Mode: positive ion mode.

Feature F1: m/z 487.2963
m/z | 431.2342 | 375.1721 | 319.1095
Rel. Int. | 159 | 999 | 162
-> Tentatively CC(C)(C)c1cc2c(c(C(C)(C)C)c1)OP(=O)(O)Oc1c(cc(C(C)(C)C)cc1C(C)(C)C)C2 (C29H43O4P, [M+H]+). Class: Organic phosphoric acids and derivatives. Retention time: 6.4 min.
Ranked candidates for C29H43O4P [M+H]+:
- CC(C)(C)c1cc2c(c(C(C)(C)C)c1)OP(=O)(O)Oc1c(cc(C(C)(C)C)cc1C(C)(C)C)C2: 0.53
- CC(C)(C)c1ccc2c(C(C)(C)C)c1Cc1c(C(C)(C)C)ccc(c1C(C)(C)C)OP(=O)(O)O2: 0.04
- COP1(=O)Oc2c(cc(C(C)(C)C)cc2C(C)(C)C)-c2cc(C(C)(C)C)cc(C(C)(C)C)c2O1: 0.04
- CC(C)(C)c1cc2c(c(C(C)(C)C)c1)Cc1c(cc(C(C)(C)C)cc1C(C)(C)C)OP(=O)(O)O2: 0.04
- none of these: 0.35
Peak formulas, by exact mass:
- 431.2342 = C25H36O4P+ (loss of C4H8)
- 375.1721 = C21H28O4P+
- 319.1095 = C17H20O4P+

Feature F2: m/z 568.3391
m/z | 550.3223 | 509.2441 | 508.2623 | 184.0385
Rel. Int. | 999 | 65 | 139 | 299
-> Ion formula C30H51NO7P+; adduct and structure open. This scan alone may not settle the call. Retention time: 6.5 min.

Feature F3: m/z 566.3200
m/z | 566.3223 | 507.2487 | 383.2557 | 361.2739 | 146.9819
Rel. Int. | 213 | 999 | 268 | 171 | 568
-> Likely the lipid LPC 20:4 (C28H50NO7P, [M+Na]+). Retention time: 6.5 min.
Peak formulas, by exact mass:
- 566.3223 = C28H50NNaO7P+ (precursor)
- 507.2487 = C25H41NaO7P+ (loss of C3H9N)
- 361.2739 = C23H37O3+
- 146.9819 = C2H5NaO4P+

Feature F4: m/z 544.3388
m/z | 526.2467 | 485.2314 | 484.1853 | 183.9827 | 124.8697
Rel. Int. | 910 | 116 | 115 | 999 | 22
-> Ion formula probably C28H51NO7P+. This scan alone may not settle the call. Some main peaks are unassigned, so the spectrum may be mixed. Retention time: 6.6 min.

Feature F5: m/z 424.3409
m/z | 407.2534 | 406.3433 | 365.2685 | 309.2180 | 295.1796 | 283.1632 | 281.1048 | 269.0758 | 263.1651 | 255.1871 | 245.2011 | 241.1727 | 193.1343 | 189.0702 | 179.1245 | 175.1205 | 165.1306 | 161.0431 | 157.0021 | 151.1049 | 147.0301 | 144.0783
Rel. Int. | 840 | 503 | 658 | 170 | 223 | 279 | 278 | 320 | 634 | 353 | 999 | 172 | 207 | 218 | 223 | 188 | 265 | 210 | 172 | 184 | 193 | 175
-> Ion formula probably C25H46NO4+. Retention time: 6.7 min.

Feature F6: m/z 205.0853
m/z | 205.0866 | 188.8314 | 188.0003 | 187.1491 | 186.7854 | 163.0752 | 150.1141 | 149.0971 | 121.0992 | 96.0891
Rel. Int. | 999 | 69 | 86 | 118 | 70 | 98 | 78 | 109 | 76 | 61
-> Ion formula probably C12H13O3+. This scan alone may not settle the call. Retention time: 6.7 min.

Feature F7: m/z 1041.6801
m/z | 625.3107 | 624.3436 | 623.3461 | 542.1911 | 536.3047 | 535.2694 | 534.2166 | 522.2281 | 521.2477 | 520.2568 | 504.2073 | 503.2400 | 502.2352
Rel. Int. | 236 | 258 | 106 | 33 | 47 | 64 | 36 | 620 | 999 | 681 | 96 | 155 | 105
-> Ion formula probably C52H101N2O14P2+. The selected precursor is its M+2 isotope peak. Retention time: 6.9 min.

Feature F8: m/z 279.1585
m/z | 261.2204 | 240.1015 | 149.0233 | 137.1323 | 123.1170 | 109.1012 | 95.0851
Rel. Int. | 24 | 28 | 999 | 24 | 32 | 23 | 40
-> Tentatively Dibutyl phthalate, CCCCOC(=O)c1ccccc1C(=O)OCCCC or a related isomer (C16H22O4, [M+H]+). Class: Benzene and substituted derivatives. Retention time: 6.9 min.
Ranked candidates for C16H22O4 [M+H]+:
- Dibutyl phthalate, CCCCOC(=O)c1ccccc1C(=O)OCCCC: 0.51
- Diisobutyl phthalate, CC(C)COC(=O)c1ccccc1C(=O)OCC(C)C: 0.07
- MEHP, CCCCC(CC)COC(=O)c1ccccc1C(=O)O: 0.05
- none of these: 0.37
Peak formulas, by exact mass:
- 149.0233 = C8H5O3+

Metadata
Sample origin: Homo sapiens
Mass spectrometer: LTQ Velos ETD
Method: LC-MS/MS lipidomics positive mode
Clinical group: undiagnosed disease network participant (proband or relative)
Material: blood plasma
Project: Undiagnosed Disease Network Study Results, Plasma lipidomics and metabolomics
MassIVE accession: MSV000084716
